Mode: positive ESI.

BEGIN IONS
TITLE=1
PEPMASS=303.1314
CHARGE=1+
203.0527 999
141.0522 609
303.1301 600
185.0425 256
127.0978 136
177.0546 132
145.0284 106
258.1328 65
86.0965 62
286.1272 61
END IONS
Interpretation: Ion formula C14H20N2NaO4+; adduct and structure open. Another ion of the same compound would help confirm this. The spectrum may be mixed. It comes off at 5.1 min. Collision energy 40.

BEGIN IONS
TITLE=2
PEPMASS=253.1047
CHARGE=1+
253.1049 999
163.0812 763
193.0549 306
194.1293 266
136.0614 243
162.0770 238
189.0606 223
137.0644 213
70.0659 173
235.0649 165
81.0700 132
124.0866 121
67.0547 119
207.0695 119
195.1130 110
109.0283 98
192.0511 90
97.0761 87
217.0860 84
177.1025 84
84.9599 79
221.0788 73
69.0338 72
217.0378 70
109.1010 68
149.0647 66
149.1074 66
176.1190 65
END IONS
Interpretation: Low-mass fragments fit 149.1074 C9H13N2+, 124.0866 C6H10N3+, 109.1010 C8H13+, 97.0761 C5H9N2+, 81.0700 C6H9+, 69.0338 C4H5O+, 67.0547 C5H7+. Formula: undetermined. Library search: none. The spectrum may be mixed. It comes off at 5.1 min. Collision energy 40.

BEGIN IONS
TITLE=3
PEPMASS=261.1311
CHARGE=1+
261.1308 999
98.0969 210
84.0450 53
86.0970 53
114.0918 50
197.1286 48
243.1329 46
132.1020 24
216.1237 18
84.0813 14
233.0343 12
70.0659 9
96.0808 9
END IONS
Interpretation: Low-mass fragments fit 114.0918 C6H12NO+, 98.0969 C6H12N+, 86.0970 C5H12N+, 84.0813 C5H10N+, 84.0450 C4H6NO+. Possible markers: 86.0970 (leucine or isoleucine immonium), 84.0450 (glutamate or glutamine fragment). Formula: undetermined. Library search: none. The spectrum may be mixed. It comes off at 5.1 min. Collision energy 40.

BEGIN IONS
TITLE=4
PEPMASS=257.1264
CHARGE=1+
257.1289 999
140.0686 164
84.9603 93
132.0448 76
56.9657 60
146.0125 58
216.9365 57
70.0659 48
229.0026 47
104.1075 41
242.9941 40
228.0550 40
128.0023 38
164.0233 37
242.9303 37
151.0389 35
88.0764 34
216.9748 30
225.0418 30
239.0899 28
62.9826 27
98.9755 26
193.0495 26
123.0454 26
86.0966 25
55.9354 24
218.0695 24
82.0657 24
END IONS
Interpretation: Low-mass fragments fit 104.1075 C5H14NO+, 88.0764 C4H10NO+, 86.0966 C5H12N+, 82.0657 C5H8N+, 70.0659 C4H8N+. Possible markers: 104.1075 (choline), 86.0966 (leucine or isoleucine immonium), 70.0659 (proline immonium). Formula: undetermined. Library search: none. The spectrum may be mixed. It comes off at 5.1 min. Collision energy 40.

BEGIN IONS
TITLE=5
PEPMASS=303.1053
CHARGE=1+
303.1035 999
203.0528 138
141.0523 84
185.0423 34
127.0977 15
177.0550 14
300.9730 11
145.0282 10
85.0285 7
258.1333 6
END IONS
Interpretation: Precursor loses C6H10O5 to 141.0523. Ranked ion formulas (unconfirmed): C11H20NaO8+ (80% of fragment height). Top candidate: [M+Na]+ of C11H20O8. Assuming C11H20NaO8+: fragments: 203.0528 C6H12NaO6+, 185.0423 C6H10NaO5+, 177.0550 C10H9O3+, 145.0282 C9H5O2+, 141.0523 C5H10NaO3+, 85.0285 C4H5O2+. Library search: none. It comes off at 5.1 min. Collision energy 40.

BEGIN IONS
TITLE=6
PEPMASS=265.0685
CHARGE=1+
177.0547 999 C10H9O3+
145.0284 458 C9H5O2+
265.0679 451 C11H14NaO6+ (precursor)
117.0338 94 C8H5O+
122.0714 94
248.1280 69
149.0600 53 C9H9O2+
END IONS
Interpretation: Ion formula probably C11H14NaO6+. May be an in-source fragment. The spectrum may be mixed. It comes off at 5.1 min. Collision energy 40.

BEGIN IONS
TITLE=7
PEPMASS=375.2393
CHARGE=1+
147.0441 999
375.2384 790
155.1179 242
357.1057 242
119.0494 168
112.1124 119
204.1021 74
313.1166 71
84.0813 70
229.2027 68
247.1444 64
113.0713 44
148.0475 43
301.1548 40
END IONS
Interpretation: Ranked ion formulas (unconfirmed): C20H31N4O3+ (77% of fragment height). Top candidate: [M+H]+ of C20H30N4O3. Assuming C20H31N4O3+: main product ions: 301.1548 C17H21N2O3+, 247.1444 C14H19N2O2+, 229.2027 C11H25N4O+, 204.1021 C12H14NO2+, 155.1179 C8H15N2O+, 147.0441 C9H7O2+, 119.0494 C8H7O+, 113.0713 C5H9N2O+, 112.1124 C7H14N+, 84.0813 C5H10N+. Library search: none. The spectrum may be mixed. It comes off at 5.1 min. Collision energy 40.

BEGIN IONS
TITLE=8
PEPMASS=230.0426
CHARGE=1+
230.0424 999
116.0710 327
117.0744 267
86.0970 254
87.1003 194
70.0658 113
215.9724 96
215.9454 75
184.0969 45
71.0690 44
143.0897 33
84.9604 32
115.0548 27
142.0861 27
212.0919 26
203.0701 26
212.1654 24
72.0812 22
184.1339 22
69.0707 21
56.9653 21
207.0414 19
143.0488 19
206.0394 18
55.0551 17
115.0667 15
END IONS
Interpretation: Low-mass fragments fit 116.0710 C5H10NO2+, 72.0812 C4H10N+, 70.0658 C4H8N+, 55.0551 C4H7+. Possible markers: 70.0658 (proline immonium). Formula: undetermined. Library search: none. It comes off at 5.1 min. Collision energy 40.

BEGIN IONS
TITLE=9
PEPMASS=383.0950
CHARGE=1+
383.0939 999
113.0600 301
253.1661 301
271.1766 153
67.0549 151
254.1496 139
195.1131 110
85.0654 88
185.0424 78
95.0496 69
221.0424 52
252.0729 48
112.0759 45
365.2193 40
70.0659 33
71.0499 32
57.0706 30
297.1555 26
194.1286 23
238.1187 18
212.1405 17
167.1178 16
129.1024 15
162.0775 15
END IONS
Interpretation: Precursor loses C6H10O5 to 221.0424. Low-mass fragments fit 113.0600 C6H9O2+, 95.0496 C6H7O+, 85.0654 C5H9O+, 71.0499 C4H7O+, 70.0659 C4H8N+, 67.0549 C5H7+, 57.0706 C4H9+. Formula: undetermined. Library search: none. It comes off at 5.1 min. Collision energy 40.

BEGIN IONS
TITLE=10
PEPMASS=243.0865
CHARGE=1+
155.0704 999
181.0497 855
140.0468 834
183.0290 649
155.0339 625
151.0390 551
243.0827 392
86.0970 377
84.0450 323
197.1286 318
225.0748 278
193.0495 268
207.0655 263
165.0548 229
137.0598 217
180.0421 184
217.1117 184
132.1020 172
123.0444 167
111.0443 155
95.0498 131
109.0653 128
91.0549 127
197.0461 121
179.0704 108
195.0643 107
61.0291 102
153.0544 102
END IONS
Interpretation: Low-mass fragments fit 123.0444 C7H7O2+, 109.0653 C7H9O+, 95.0498 C6H7O+, 91.0549 C7H7+, 84.0450 C4H6NO+, 61.0291 C2H5O2+. Possible markers: 84.0450 (glutamate or glutamine fragment). Formula: undetermined. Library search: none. The spectrum may be mixed. It comes off at 5.1 min. Collision energy 40.

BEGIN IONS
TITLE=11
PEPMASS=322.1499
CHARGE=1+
177.0548 999 C10H9O3+
304.1398 510 C13H22NO7+
145.0284 492 C9H5O2+
258.1338 480 C12H20NO5+
130.0977 394
286.1289 304 C13H20NO6+
276.1442 242 C12H22NO6+
215.0054 231
322.1498 231 C13H24NO8+ (precursor)
240.1228 177 C12H18NO4+
70.0658 167 C4H8N+
86.0969 151 C5H12N+
117.0335 97 C8H5O+
193.0504 96 C10H9O4+
149.0599 93 C9H9O2+
218.8696 91
98.0968 89 C6H12N+
128.1070 85 C7H14NO+
111.0442 83 C6H7O2+
72.0814 80 C4H10N+
214.9789 71
131.1294 67
71.0499 63 C4H7O+
164.1077 61 C10H14NO+
69.0704 54 C5H9+
133.0284 49 C8H5O2+
126.0553 48 C6H8NO2+
308.9001 47
END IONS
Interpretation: C13H24NO8+; most likely C13H23NO8 as [M+H]+. No structure assigned. It comes off at 5.1 min. Collision energy 40.

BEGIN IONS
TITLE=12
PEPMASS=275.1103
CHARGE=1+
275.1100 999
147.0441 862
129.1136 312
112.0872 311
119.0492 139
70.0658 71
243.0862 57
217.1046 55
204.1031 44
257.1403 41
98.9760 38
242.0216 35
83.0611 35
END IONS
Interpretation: Low-mass fragments fit 129.1136 C5H13N4+, 112.0872 C5H10N3+, 70.0658 C4H8N+. Formula: undetermined. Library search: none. The spectrum may be mixed. It comes off at 5.1 min. Collision energy 40.

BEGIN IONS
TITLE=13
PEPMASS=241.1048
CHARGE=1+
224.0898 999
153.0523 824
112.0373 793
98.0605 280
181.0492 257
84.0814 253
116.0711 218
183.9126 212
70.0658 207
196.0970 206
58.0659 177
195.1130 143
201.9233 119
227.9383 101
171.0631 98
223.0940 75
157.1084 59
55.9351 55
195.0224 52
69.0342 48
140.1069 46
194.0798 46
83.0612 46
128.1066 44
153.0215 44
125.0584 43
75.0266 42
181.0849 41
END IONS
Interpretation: Low-mass fragments fit 157.1084 C6H13N4O+, 116.0711 C5H10NO2+, 98.0605 C5H8NO+, 84.0814 C5H10N+, 70.0658 C4H8N+, 58.0659 C3H8N+. Possible markers: 84.0814 (lysine or pipecolate immonium), 70.0658 (proline immonium). Formula: undetermined. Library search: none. The spectrum may be mixed. It comes off at 5.1 min. Collision energy 40.

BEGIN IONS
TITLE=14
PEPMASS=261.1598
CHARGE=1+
261.1604 999 C15H21N2O2+ (precursor)
98.0968 479 C6H12N+
84.0450 116 C4H6NO+
86.0970 107 C5H12N+
243.1333 106
197.1289 94 C10H17N2O2+
114.0915 92 C6H12NO+
216.1234 45
132.1021 41 C6H14NO2+
84.0812 32 C5H10N+
233.0338 23
215.0233 23
152.0476 23
58.0660 22 C3H8N+
70.0658 21 C4H8N+
84.9601 21
233.0828 20
END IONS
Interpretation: C15H21N2O2+; most likely C15H20N2O2 as [M+H]+. No structure assigned. The spectrum may be mixed. It comes off at 5.1 min. Collision energy 40.
Structure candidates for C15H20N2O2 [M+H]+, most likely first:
  Baptifoline, O=c1cccc2n1CC1CC2CN2CCC(O)CC12 7%
  O=c1cccc2n1C(O)C1CC2CN2CCCCC12 4%
  other 89%

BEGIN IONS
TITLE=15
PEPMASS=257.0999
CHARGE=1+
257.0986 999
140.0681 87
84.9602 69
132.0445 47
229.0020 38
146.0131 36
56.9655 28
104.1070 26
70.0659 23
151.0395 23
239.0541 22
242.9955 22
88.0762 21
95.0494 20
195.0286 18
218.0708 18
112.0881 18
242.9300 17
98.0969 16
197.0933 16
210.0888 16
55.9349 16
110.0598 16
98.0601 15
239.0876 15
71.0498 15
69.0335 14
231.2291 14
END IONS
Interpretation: Low-mass fragments fit 104.1070 C5H14NO+, 98.0969 C6H12N+, 95.0494 C6H7O+, 88.0762 C4H10NO+, 71.0498 C4H7O+, 70.0659 C4H8N+. Possible markers: 104.1070 (choline), 70.0659 (proline immonium). Formula: undetermined. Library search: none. The spectrum may be mixed. It comes off at 5.1 min. Collision energy 40.

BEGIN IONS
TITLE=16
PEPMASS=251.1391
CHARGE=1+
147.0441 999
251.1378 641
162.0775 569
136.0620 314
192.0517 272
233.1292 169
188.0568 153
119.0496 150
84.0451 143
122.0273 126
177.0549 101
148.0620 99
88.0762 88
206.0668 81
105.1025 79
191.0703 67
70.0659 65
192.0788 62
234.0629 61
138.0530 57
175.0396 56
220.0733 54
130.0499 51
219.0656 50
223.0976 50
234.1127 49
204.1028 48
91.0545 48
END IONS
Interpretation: Low-mass fragments fit 130.0499 C5H8NO3+, 105.1025 C4H13N2O+, 88.0762 C4H10NO+, 84.0451 C4H6NO+, 70.0659 C4H8N+. Formula: undetermined. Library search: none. The spectrum may be mixed. It comes off at 5.1 min. Collision energy 40.

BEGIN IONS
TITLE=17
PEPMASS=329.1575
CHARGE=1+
329.1575 999 C15H22N4NaO3+ (precursor)
106.0292 73 C6H4NO+
124.0393 61 C6H6NO2+
300.9626 57
70.0656 53 C4H8N+
315.0870 42
268.0815 40
251.0912 38
197.0809 36 C9H10N4Na+
152.0688 35 C6H11NNaO2+
185.0424 35
147.0439 35 C9H7O2+
84.0811 31 C5H10N+
85.0288 28 C4H5O2+
151.0409 26
116.0703 25 C5H10NO2+
86.0970 24 C5H12N+
97.0286 22 C5H5O2+
208.0517 19
78.0340 18 C5H4N+
113.0210 18 C3H6NaO3+
177.0553 18 C10H9O3+
273.1242 17 C15H17N2O3+
301.1145 16
201.0403 16 C9H8NNaO3+•
79.9964 16
263.0916 15
168.0647 15 C6H8N4O2+•
END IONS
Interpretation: [M+Na]+ of C15H22N4O3; best candidate, uncertain: Feruloyl agmatine, COc1cc(C=CC(=O)NCCCCNC(=N)N)ccc1O. Likely class: Cinnamic acids and derivatives. Another ion of the same compound would help confirm this. It comes off at 5.1 min. Collision energy 40.

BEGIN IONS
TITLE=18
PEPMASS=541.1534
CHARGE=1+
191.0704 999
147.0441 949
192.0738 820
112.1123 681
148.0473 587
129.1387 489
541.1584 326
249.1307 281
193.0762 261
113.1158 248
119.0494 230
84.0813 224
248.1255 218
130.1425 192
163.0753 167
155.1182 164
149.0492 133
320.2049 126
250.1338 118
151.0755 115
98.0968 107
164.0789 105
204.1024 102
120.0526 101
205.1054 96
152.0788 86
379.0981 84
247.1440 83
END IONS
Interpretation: Low-mass fragments fit 129.1387 C7H17N2+, 112.1123 C7H14N+, 98.0968 C6H12N+, 84.0813 C5H10N+. Possible markers: 84.0813 (lysine or pipecolate immonium). Formula: undetermined. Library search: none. The spectrum may be mixed. It comes off at 5.1 min. Collision energy 40.

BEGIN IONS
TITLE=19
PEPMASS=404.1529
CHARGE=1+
404.1551 999 C15H27NNaO10+ (precursor)
375.2001 290
343.1367 175 C14H24NaO8+
287.1103 84 C11H20NaO7+
261.0943 83 C9H18NaO7+
345.1160 75 C13H22NaO9+
214.7626 67
242.1006 64 C9H17NNaO5+
333.1159 27 C12H22NaO9+
293.1607 23 C13H25O7+
300.9633 17
70.0659 15 C4H8N+
303.1069 15
387.2036 13
387.1266 12 C15H24NaO10+
END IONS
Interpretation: Ion formula C15H27NNaO10+; adduct and structure open. It comes off at 5.1 min. Collision energy 40.

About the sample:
Organism or sample type: Triticum aestivum
Instrument: Thermo Q Exactive HF-X Orbitrap
Method: positive polarity, C18
Extract: 80% methanol
Strain: Zhengmai 7698
Material: grain
Run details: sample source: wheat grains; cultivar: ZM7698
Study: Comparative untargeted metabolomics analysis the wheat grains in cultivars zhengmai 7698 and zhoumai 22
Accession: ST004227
